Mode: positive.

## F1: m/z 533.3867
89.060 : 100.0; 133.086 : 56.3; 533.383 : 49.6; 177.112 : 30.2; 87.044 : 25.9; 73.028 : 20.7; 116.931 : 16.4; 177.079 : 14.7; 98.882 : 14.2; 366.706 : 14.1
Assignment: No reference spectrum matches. No formula scored well. By mass alone: 133.086 C6H13O3+, 89.060 C4H9O2+, 87.044 C4H7O2+, 73.028 C3H5O2+. Often a marker: 133.086 (polyethylene glycol unit), 89.060 (polyethylene glycol unit); isomers are possible. The spectrum may be mixed. Retention time: 220 s. Energy setting: 35.

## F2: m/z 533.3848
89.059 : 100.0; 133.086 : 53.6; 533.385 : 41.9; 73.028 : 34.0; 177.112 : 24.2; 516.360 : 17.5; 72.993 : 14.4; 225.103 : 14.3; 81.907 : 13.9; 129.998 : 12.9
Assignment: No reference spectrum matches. No formula scored well. By mass alone: 133.086 C6H13O3+, 89.059 C4H9O2+, 73.028 C3H5O2+. Often a marker: 133.086 (polyethylene glycol unit), 89.059 (polyethylene glycol unit); isomers are possible. The spectrum may be mixed. Retention time: 224 s. Energy setting: 35.

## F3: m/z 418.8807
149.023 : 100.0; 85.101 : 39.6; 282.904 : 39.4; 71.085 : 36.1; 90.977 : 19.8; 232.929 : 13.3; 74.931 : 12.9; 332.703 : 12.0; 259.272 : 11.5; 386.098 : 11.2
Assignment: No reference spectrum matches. No formula scored well. By mass alone: 85.101 C6H13+, 71.085 C5H11+. The spectrum may be mixed. Retention time: 223 s. Energy setting: 35.

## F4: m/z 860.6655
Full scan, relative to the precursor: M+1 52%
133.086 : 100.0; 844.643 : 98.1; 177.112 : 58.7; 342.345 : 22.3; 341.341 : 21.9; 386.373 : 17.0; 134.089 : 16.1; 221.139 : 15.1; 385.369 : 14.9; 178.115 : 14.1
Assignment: Tentatively CCCCCCCCCCCCCCCCCCOCCOCCOCCOCCOCCOCCOCCOCCOCCOCCOCCOCCOCCO or a related isomer (C44H90O14, [M+NH4]+). (p = 0.55). Retention time: 217 s. Energy setting: 35.
Candidates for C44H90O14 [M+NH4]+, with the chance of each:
  CCCCCCCCCCCCCCCCCCOCCOCCOCCOCCOCCOCCOCCOCCOCCOCCOCCOCCOCCO (0.55)
  other (0.45)
Fragment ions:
  133.086 C6H13O3+
  177.112 C8H17O4+
  221.139 C10H21O5+
  341.341 C22H45O2+
  385.369 C27H47N+•

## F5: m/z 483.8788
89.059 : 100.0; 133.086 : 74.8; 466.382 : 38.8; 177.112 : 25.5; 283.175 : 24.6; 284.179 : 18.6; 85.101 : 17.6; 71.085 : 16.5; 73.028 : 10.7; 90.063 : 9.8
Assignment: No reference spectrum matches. No formula scored well. By mass alone: 133.086 C6H13O3+, 89.059 C4H9O2+, 85.101 C6H13+, 73.028 C3H5O2+, 71.085 C5H11+. Often a marker: 133.086 (polyethylene glycol unit), 89.059 (polyethylene glycol unit); isomers are possible. The spectrum may be mixed. Retention time: 222 s. Energy setting: 35.

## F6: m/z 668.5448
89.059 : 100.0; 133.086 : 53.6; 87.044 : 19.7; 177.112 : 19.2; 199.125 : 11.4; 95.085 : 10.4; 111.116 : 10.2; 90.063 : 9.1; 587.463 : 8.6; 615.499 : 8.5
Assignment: Best ion formula, uncertain: C39H74NO7+. (p = 0.53) The spectrum may be mixed. Retention time: 217 s. Energy setting: 35.
Fragment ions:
  87.044 C4H7O2+
  95.085 C7H11+
  111.116 C8H15+
  615.499 C39H67O5+ loss of 2 H2O + NH3

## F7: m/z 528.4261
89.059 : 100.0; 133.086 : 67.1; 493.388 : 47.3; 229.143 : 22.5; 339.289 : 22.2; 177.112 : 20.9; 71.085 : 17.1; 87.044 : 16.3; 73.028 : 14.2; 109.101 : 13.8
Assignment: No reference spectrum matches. No formula scored well. Losses from the precursor: H2O + NH3 to 493.388. By mass alone: 133.086 C6H13O3+, 109.101 C8H13+, 89.059 C4H9O2+, 87.044 C4H7O2+, 73.028 C3H5O2+, 71.085 C5H11+. Often a marker: 133.086 (polyethylene glycol unit), 89.059 (polyethylene glycol unit); isomers are possible. The spectrum may be mixed. Retention time: 219 s. Energy setting: 35.

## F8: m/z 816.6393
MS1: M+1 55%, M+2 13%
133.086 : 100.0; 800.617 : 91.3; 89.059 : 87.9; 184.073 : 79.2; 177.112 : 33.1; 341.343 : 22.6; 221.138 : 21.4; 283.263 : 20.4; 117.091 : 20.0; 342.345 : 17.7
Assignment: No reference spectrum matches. No formula scored well. By mass alone: 133.086 C6H13O3+, 117.091 C6H13O2+, 89.059 C4H9O2+. Often a marker: 133.086 (polyethylene glycol unit), 89.059 (polyethylene glycol unit); isomers are possible. Retention time: 217 s. Energy setting: 35.

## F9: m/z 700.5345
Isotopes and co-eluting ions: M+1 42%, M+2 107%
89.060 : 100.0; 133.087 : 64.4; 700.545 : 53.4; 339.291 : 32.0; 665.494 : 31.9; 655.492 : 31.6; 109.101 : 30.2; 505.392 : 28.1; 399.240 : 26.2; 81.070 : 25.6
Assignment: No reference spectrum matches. No formula scored well. By mass alone: 109.101 C8H13+, 81.070 C6H9+. Retention time: 218 s. Energy setting: 35.

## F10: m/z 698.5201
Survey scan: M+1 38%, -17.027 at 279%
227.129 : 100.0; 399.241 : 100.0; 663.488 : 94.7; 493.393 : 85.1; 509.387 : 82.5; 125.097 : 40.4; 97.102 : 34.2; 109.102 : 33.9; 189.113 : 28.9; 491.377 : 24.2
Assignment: Best ion formula, uncertain: C39H72NO9+. Retention time: 219 s. Energy setting: 35.

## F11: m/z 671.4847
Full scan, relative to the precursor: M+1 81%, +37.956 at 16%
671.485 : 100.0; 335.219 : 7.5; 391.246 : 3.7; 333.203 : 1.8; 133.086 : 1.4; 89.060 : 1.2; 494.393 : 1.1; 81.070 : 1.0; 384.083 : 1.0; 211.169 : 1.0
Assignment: Best ion formula, uncertain: C39H68NaO7+. Retention time: 225 s. Energy setting: 35.
Fragment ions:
  81.070 C6H9+
  211.169 C13H23O2+
  333.203 C18H30NaO4+
  335.219 C18H32NaO4+
  671.485 C39H68NaO7+ (precursor)

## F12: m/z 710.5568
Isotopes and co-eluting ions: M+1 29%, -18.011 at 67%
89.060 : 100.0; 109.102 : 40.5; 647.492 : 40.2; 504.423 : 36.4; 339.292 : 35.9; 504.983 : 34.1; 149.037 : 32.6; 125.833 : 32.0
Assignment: Best ion formula, uncertain: C41H76NO8+. This scan alone may not settle the call. (p = 0.77). Retention time: 221 s. Energy setting: 35.
Fragment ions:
  109.102 C8H13+
  339.292 C24H37N+•
  504.423 C28H58NO6+

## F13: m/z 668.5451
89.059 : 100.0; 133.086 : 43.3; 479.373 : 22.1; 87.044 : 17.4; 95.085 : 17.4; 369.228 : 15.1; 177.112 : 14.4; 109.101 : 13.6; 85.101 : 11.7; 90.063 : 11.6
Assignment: Best ion formula, uncertain: C39H74NO7+. (p = 0.53) The spectrum may be mixed. Retention time: 224 s. Energy setting: 35.
Fragment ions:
  85.101 C6H13+
  87.044 C4H7O2+
  95.085 C7H11+
  109.101 C8H13+
  369.228 C20H33O6+
  479.373 C29H51O5+

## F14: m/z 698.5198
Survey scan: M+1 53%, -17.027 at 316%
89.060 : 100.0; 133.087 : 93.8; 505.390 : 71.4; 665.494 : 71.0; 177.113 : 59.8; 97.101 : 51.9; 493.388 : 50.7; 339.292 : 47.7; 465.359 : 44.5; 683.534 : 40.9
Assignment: Best ion formula, uncertain: C39H72NO9+. This scan alone may not settle the call. Retention time: 224 s. Energy setting: 35.

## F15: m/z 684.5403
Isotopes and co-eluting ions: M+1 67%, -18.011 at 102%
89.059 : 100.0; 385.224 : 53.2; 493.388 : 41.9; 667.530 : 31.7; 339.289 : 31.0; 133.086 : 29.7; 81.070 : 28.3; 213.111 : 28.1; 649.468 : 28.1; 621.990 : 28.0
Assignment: Best ion formula, uncertain: C39H74NO8+. (p = 0.59). Retention time: 216 s. Energy setting: 35.
Candidates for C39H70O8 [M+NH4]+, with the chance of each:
  Plagioneurin a, CCCCCCCCCCCCC(O)C1CCC(C(O)CC(CCCCC(O)CCCCCCCC2=CC(C)OC2=O)OC(C)=O)O1 (0.07)
  C=C1C(CC)OC(=O)C(C)C(OC2CC(C)(C)C(C)C(C)O2)C(C)C(OC2OC(C)CC(C)C2C)C(C)(C)CC(C)C(O)C(C)C1O (0.06)
  Uvaribonin, CCCCCCCCCCCCC(O)C1CCC(C(CC(O)CCCCCCCCCC(O)CCC2=CC(C)OC2=O)OC(C)=O)O1 (0.06)
  other (0.81)
Fragment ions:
  81.070 C6H9+
  213.111 C11H17O4+
  339.289 C21H39O3+
  493.388 C30H53O5+

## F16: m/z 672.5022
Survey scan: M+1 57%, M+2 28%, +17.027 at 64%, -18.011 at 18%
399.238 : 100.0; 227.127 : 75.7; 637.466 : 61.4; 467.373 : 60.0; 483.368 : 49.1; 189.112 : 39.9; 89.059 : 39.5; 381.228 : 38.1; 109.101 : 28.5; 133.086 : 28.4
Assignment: Best ion formula, uncertain: C37H70NO9+. Retention time: 220 s. Energy setting: 35.
Fragment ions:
  109.101 C8H13+
  189.112 C9H17O4+
  227.127 C12H19O4+
  399.238 C21H35O7+
  467.373 C28H51O5+
  483.368 C28H51O6+
  637.466 C37H65O8+ loss of H2O + NH3

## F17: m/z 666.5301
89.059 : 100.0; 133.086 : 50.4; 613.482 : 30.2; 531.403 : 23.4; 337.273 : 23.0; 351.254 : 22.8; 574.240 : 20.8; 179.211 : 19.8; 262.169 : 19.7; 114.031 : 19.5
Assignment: Best ion formula, uncertain: C39H72NO7+. This scan alone may not settle the call. (p = 0.86) The spectrum may be mixed. Retention time: 216 s. Energy setting: 35.
Fragment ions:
  337.273 C21H37O3+
  351.254 C24H33NO+•
  613.482 C39H65O5+ loss of 2 H2O + NH3

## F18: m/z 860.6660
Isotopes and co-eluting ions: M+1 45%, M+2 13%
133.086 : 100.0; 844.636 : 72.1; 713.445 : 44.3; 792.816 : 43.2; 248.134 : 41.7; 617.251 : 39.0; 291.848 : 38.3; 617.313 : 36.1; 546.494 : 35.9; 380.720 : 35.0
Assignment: Best ion formula, uncertain: C44H94NO14+. This scan alone may not settle the call. Some main peaks are unassigned, so the spectrum may be mixed. Retention time: 221 s. Energy setting: 35.

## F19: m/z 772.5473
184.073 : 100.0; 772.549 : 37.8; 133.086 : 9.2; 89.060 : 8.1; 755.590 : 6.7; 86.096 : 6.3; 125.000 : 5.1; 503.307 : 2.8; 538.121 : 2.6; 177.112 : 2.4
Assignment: Probably PC 34:3;O, C42H78NO9P, as [M+H]+. This scan alone may not settle the call. (p = 0.76) The spectrum may be mixed. Retention time: 217 s. Energy setting: 35.
Fragment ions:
  86.096 C5H12N+
  125.000 C2H6O4P+
  184.073 C5H15NO4P+
  772.549 C42H79NO9P+ (precursor)

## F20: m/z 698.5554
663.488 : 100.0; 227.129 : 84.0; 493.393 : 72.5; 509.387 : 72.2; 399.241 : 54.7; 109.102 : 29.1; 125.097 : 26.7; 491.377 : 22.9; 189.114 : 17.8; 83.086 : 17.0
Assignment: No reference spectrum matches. No formula scored well. By mass alone: 83.086 C6H11+. The spectrum may be mixed. Retention time: 217 s. Energy setting: 35.

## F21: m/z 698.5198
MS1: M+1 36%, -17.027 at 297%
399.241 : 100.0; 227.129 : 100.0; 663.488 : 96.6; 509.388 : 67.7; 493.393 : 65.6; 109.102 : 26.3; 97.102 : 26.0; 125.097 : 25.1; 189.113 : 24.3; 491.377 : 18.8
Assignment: Best ion formula, uncertain: C39H72NO9+. Retention time: 222 s. Energy setting: 35.

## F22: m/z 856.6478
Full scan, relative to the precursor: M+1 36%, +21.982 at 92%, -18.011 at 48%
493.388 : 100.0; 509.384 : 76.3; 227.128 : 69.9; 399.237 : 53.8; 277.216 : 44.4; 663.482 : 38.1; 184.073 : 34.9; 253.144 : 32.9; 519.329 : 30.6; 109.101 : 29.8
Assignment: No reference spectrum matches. No formula scored well. By mass alone: 109.101 C8H13+. Retention time: 225 s. Energy setting: 35.

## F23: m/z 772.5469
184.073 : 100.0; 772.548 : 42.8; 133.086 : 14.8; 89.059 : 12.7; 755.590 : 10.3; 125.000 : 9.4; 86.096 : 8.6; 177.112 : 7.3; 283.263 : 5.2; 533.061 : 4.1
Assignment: Probably PC 34:3;O, C42H78NO9P, as [M+H]+. This scan alone may not settle the call. (p = 0.76) The spectrum may be mixed. Retention time: 220 s. Energy setting: 35.
Fragment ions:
  86.096 C5H12N+
  125.000 C2H6O4P+
  184.073 C5H15NO4P+
  283.263 C18H35O2+
  772.548 C42H79NO9P+ (precursor)

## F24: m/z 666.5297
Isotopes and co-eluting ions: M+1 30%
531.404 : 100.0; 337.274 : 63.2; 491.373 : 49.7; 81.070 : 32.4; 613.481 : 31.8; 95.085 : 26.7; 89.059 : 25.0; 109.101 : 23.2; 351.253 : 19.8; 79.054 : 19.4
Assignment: Best ion formula, uncertain: C39H72NO7+. (p = 0.69). Retention time: 225 s. Energy setting: 35.
Fragment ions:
  79.054 C6H7+
  81.070 C6H9+
  95.085 C7H11+
  109.101 C8H13+
  337.274 C21H37O3+
  351.253 C21H35O4+
  491.373 C30H51O5+
  613.481 C39H65O5+ loss of 2 H2O + NH3

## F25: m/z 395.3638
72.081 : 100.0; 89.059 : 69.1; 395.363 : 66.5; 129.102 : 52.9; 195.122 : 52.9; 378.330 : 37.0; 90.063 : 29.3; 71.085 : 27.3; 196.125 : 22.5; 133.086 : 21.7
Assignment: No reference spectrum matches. No formula scored well. By mass alone: 133.086 C6H13O3+, 129.102 C6H13N2O+, 89.059 C4H9O2+, 72.081 C4H10N+, 71.085 C5H11+. Often a marker: 133.086 (polyethylene glycol unit), 89.059 (polyethylene glycol unit); isomers are possible. Retention time: 226 s. Energy setting: 35.

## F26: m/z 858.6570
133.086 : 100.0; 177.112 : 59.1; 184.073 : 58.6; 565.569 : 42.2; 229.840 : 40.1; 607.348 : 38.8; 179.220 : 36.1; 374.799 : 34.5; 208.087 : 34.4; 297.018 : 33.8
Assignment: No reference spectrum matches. No formula scored well. By mass alone: 133.086 C6H13O3+. Often a marker: 133.086 (polyethylene glycol unit); isomers are possible. Retention time: 219 s. Energy setting: 35.

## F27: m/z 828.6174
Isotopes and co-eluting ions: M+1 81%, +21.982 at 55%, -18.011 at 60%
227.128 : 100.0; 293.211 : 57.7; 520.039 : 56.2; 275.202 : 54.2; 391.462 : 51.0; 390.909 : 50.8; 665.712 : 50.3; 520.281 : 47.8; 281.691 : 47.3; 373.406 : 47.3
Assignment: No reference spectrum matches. No formula scored well. Retention time: 220 s. Energy setting: 35.

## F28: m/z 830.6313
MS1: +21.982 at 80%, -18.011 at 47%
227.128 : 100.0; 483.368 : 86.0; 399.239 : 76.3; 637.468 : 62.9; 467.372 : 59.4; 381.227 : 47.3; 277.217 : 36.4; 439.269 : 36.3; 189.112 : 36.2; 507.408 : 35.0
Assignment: Best ion formula, uncertain: C46H88NO11+. (p = 0.66). Retention time: 218 s. Energy setting: 35.
Fragment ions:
  189.112 C9H17O4+
  227.128 C12H19O4+
  381.227 C21H33O6+
  399.239 C24H33NO4+•
  439.269 C24H39O7+
  467.372 C28H51O5+
  483.368 C28H51O6+

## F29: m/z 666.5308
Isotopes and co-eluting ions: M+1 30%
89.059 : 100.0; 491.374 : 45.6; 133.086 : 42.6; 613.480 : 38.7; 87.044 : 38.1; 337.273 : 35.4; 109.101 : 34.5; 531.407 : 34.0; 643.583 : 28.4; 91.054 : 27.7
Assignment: Best ion formula, uncertain: C39H72NO7+. Retention time: 220 s. Energy setting: 35.
Fragment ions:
  87.044 C4H7O2+
  91.054 C7H7+
  109.101 C8H13+
  337.273 C21H37O3+
  491.374 C30H51O5+
  613.480 C39H65O5+ loss of 2 H2O + NH3

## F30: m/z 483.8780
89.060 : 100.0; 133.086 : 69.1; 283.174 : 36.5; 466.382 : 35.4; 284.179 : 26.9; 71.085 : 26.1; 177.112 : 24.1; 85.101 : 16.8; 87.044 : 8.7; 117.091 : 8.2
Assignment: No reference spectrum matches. No formula scored well. By mass alone: 133.086 C6H13O3+, 117.091 C6H13O2+, 89.060 C4H9O2+, 87.044 C4H7O2+, 85.101 C6H13+, 71.085 C5H11+. Often a marker: 133.086 (polyethylene glycol unit), 89.060 (polyethylene glycol unit); isomers are possible. The spectrum may be mixed. Retention time: 218 s. Energy setting: 35.

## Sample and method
Organism: Homo sapiens
Instrument: Obitrap ID-X Tribrid
Study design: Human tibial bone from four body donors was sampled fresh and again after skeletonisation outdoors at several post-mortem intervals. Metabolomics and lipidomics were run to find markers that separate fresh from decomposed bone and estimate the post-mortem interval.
Material: tibial bone
Method: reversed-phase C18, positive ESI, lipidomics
Decomposition stage: Fresh
Time: 2-10 days (fresh, pre-placement)
Clinical group: deceased body donor
Dataset: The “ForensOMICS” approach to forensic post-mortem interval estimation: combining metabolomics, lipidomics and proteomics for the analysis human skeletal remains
